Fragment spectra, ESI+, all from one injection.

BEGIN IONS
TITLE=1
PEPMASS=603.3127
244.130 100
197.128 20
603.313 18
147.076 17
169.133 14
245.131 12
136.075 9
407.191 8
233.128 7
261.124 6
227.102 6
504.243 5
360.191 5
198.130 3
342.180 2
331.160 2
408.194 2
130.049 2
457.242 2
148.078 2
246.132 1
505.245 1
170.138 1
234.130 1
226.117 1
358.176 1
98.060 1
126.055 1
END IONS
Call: [M+H]+ of C29H42N6O8; probably CC(C)C(N)C(=O)N1CCCC1C(=O)NC(Cc1ccc(O)cc1)C(=O)N1CCCC1C(=O)NC(CCC(N)=O)C(=O)O or a near isomer. Likely class: Polypeptides. Retention 157 s.
Peak assignments: m/z 136.075 C8H10NO+ | m/z 147.076 C5H11N2O3+ | m/z 169.133 C9H17N2O+ | m/z 197.128 C10H17N2O2+ | m/z 233.128 C13H17N2O2+ | m/z 244.130 C10H18N3O4+ | m/z 261.124 C14H17N2O3+ | m/z 504.243 C24H34N5O7+ | m/z 603.313 C29H43N6O8+ precursor
Structure candidates for C29H42N6O8 [M+H]+, most likely first: CC(C)C(N)C(=O)N1CCCC1C(=O)NC(Cc1ccc(O)cc1)C(=O)N1CCCC1C(=O)NC(CCC(N)=O)C(=O)O: 0.78 | something else: 0.22

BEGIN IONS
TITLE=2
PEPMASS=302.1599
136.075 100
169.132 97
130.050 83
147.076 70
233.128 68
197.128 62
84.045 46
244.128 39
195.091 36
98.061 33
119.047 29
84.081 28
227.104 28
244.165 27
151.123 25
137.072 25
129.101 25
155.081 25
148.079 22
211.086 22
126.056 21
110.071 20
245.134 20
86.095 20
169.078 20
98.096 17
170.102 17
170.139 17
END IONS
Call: Small ions: 98.096 C6H12N+, 86.095 C5H12N+, 84.081 C5H10N+. Commonly read as 86.095 (leucine or isoleucine immonium), 84.081 (lysine or pipecolate immonium), though other structures fit. Retention 159 s.

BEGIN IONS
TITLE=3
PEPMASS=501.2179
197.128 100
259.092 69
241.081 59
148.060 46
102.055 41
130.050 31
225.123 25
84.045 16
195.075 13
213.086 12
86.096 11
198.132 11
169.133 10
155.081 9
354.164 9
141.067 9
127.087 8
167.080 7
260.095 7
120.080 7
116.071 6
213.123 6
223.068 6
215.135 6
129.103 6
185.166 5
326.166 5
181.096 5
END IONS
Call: C21H33N4O10+; most likely C21H32N4O10 as [M+H]+. No structure assigned. Likely class: Polypeptides. Retention 163 s.
Peak assignments: m/z 84.045 C4H6NO+ | m/z 86.096 C5H12N+ | m/z 102.055 C4H8NO2+ | m/z 116.071 C5H10NO2+ | m/z 120.080 C8H10N+ | m/z 127.087 C6H11N2O+ | m/z 129.103 C6H13N2O+ | m/z 130.050 C5H8NO3+ | m/z 141.067 C6H9N2O2+ | m/z 148.060 C5H10NO4+ | m/z 155.081 C7H11N2O2+ | m/z 167.080 C8H11N2O2+ | m/z 169.133 C9H17N2O+ | m/z 181.096 C9H13N2O2+ | m/z 185.166 C10H21N2O+ | m/z 197.128 C10H17N2O2+ | m/z 213.086 C9H13N2O4+ | m/z 213.123 C10H17N2O3+ | m/z 223.068 C5H11N4O6+ | m/z 225.123 C11H17N2O3+ | m/z 241.081 C10H13N2O5+ | m/z 354.164 C16H24N3O6+
Structure candidates for C21H32N4O10 [M+H]+, most likely first: CC(C)CC(NC(=O)C1CCC(=O)N1)C(=O)NC(CCC(=O)O)C(=O)NC(CCC(=O)O)C(=O)O (in silico): 0.08 | CCC(C)C(NC(=O)C1CCC(=O)N1)C(=O)NC(CCC(=O)O)C(=O)NC(CCC(=O)O)C(=O)O (in silico): 0.07 | something else: 0.85

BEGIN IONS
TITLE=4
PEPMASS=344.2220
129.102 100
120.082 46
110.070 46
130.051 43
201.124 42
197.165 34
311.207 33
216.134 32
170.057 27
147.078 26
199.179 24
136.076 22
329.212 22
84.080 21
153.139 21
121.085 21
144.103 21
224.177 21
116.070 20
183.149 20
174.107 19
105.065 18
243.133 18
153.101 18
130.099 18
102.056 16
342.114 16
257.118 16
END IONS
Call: Tentative composition C16H30N3O5+. This ion alone may not settle the call. Retention 164 s.
Peak assignments: m/z 84.080 C5H10N+ | m/z 102.056 C4H8NO2+ | m/z 105.065 C3H9N2O2+ | m/z 110.070 C5H8N3+ | m/z 116.070 C5H10NO2+ | m/z 120.082 C8H10N+ | m/z 129.102 C6H13N2O+ | m/z 130.051 C5H8NO3+ | m/z 136.076 C8H10NO+ | m/z 144.103 C7H14NO2+ | m/z 147.078 C5H11N2O3+ | m/z 153.101 C8H13N2O+ | m/z 153.139 C9H17N2+ | m/z 170.057 C6H8N3O3+ | m/z 183.149 C10H19N2O+ | m/z 197.165 C11H21N2O+ | m/z 199.179 C11H23N2O+ | m/z 201.124 C9H17N2O3+ | m/z 216.134 C9H18N3O3+ | m/z 224.177 C12H22N3O+ | m/z 243.133 C11H19N2O4+

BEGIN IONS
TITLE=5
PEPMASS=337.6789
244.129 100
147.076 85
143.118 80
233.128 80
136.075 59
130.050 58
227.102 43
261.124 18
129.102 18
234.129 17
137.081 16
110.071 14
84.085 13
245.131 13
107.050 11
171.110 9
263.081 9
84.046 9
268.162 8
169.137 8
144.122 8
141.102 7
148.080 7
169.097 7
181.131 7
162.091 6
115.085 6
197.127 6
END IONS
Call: Small ions: 84.046 C4H6NO+. Retention 168 s.

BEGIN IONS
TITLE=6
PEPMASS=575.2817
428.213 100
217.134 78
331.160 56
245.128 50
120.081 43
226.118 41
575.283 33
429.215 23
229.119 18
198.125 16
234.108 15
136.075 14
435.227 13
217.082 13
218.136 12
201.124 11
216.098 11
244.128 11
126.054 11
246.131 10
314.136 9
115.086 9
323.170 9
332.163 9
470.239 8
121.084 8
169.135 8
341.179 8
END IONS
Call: [M+H]+ of C27H38N6O8; probably NC(=O)CCC(NC(=O)C1CCCN1C(=O)C1CCCN1C(=O)C(N)Cc1ccccc1)C(=O)NC(CO)C(=O)O or a near isomer. Retention 173 s.
Peak assignments: m/z 115.086 C5H11N2O+ | m/z 120.081 C8H10N+ | m/z 126.054 C6H8NO2+ | m/z 136.075 C8H10NO+ | m/z 169.135 C9H17N2O+ | m/z 201.124 C9H17N2O3+ | m/z 216.098 C8H14N3O4+ | m/z 217.134 C13H17N2O+ | m/z 226.118 C10H16N3O3+ | m/z 234.108 C8H16N3O5+ | m/z 245.128 C14H17N2O2+ | m/z 470.239 C24H32N5O5+ | m/z 575.283 C27H39N6O8+ precursor
Structure candidates for C27H38N6O8 [M+H]+, most likely first: NC(=O)CCC(NC(=O)C1CCCN1C(=O)C1CCCN1C(=O)C(N)Cc1ccccc1)C(=O)NC(CO)C(=O)O: 0.75 | something else: 0.25

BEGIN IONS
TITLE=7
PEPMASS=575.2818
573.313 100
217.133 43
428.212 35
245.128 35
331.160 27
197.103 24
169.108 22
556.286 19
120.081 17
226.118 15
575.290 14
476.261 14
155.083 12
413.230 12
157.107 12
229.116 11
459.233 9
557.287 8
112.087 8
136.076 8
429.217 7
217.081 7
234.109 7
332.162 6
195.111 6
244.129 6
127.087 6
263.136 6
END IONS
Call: C27H39N6O8+; most likely C27H38N6O8 as [M+H]+. No structure assigned. Retention 178 s.
Peak assignments: m/z 112.087 C5H10N3+ | m/z 120.081 C8H10N+ | m/z 127.087 C6H11N2O+ | m/z 136.076 C8H10NO+ | m/z 155.083 C7H11N2O2+ | m/z 157.107 C6H13N4O+ | m/z 169.108 C7H13N4O+ | m/z 217.133 C13H17N2O+ | m/z 226.118 C10H16N3O3+ | m/z 234.109 C8H16N3O5+ | m/z 244.129 C10H18N3O4+ | m/z 245.128 C14H17N2O2+ | m/z 263.136 C9H19N4O5+ | m/z 413.230 C21H29N6O3+
Structure candidates for C27H38N6O8 [M+H]+, most likely first: NC(=O)CCC(NC(=O)C1CCCN1C(=O)C1CCCN1C(=O)C(N)Cc1ccccc1)C(=O)NC(CO)C(=O)O: 0.43 | something else: 0.57

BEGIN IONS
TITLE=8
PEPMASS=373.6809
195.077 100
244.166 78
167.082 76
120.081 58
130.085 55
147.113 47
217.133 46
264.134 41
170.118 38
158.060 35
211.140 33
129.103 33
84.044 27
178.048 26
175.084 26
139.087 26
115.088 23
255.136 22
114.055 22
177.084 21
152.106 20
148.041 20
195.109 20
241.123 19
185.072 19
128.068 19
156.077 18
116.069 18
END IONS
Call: Small ions: 115.088 C5H11N2O+. Retention 178 s.

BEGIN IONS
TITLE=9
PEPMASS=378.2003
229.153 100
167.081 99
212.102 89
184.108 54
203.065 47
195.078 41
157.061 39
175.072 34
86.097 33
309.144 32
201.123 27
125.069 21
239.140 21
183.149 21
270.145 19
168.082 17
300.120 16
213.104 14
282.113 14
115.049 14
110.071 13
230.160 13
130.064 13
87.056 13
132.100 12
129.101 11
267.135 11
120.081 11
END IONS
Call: Likely magnesium adduct ion: MgC18H30N2O5+. Retention 203 s.

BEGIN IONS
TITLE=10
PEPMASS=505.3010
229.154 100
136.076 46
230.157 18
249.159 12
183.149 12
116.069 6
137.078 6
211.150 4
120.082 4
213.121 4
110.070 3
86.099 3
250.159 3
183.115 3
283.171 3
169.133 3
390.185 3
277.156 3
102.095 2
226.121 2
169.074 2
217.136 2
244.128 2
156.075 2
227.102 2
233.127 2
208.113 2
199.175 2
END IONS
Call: [M+H]+ of C26H40N4O6; a weak lead is CCC(C)C(NC(=O)C1CCCN1C(=O)C(NC(=O)C(N)Cc1ccc(O)cc1)C(C)CC)C(=O)O or something close to it. Retention 211 s.
Peak assignments: m/z 120.082 C8H10N+ | m/z 136.076 C8H10NO+ | m/z 183.149 C10H19N2O+ | m/z 211.150 C16H19+ | m/z 229.154 C11H21N2O3+ | m/z 249.159 C14H21N2O2+
Structure candidates for C26H40N4O6 [M+H]+, most likely first: CCC(C)C(NC(=O)C1CCCN1C(=O)C(NC(=O)C(N)Cc1ccc(O)cc1)C(C)CC)C(=O)O: 0.38 | CCC(C)C(NC(=O)C1CCCN1C(=O)C(CC(C)C)NC(=O)C(N)Cc1ccc(O)cc1)C(=O)O (in silico): 0.03 | CCC(C)C(NC(=O)C(N)Cc1ccc(O)cc1)C(=O)N1CCCC1C(=O)NC(CC(C)C)C(=O)O (in silico): 0.03 | something else: 0.56

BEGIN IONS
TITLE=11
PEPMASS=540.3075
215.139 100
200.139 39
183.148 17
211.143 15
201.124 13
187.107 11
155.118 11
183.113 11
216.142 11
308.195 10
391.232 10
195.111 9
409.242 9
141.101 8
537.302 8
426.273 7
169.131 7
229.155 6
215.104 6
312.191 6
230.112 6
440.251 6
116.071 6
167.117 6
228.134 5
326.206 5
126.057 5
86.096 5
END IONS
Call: Small ions: 126.057 C6H8NO2+, 116.071 C5H10NO2+. Retention 213 s.

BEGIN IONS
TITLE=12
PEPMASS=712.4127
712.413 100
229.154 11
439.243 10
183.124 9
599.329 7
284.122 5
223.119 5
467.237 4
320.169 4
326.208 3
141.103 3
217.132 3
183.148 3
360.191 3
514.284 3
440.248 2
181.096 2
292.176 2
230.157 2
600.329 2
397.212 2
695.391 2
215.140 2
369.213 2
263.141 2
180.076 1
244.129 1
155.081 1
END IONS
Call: Tentative composition C35H54N9O7+. Retention 221 s.
Peak assignments: m/z 141.103 C7H13N2O+ | m/z 155.081 C7H11N2O2+ | m/z 183.124 C8H15N4O+ | m/z 215.140 C10H19N2O3+ | m/z 217.132 C13H17N2O+ | m/z 695.391 C35H51N8O7+ | m/z 712.413 C35H54N9O7+ precursor

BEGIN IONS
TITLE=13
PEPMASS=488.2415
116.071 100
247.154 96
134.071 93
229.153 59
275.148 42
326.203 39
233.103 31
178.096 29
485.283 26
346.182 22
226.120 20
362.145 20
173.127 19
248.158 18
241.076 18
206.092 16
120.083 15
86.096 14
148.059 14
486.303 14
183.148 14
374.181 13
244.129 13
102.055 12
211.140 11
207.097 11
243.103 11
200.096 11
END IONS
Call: Small ions: 116.071 C5H10NO2+, 102.055 C4H8NO2+, 86.096 C5H12N+. Retention 229 s.

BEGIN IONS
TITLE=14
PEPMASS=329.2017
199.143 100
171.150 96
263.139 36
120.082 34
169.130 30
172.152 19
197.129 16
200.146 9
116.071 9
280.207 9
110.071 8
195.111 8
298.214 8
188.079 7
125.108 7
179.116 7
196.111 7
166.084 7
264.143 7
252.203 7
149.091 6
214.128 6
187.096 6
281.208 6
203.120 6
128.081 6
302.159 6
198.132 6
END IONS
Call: Small ions: 149.091 C5H13N2O3+, 125.108 C7H13N2+, 116.071 C5H10NO2+. Retention 230 s.

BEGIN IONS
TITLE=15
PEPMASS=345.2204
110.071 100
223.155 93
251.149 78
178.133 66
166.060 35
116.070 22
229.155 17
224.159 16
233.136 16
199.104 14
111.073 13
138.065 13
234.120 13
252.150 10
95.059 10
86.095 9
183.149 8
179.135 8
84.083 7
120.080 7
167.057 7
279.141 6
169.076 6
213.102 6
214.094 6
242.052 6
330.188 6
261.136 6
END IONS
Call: Likely magnesium adduct ion: MgC13H34N2O5Na+. Retention 232 s.

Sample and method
Source given for the study: environmental samples
MS platform: maXis
Preparation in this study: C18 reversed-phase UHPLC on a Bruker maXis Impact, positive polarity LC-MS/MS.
Material: bacterial isolate
Setting: cave
Title: Cave Bacteria Metabolic Profiling
Tags: Cave Bacteria
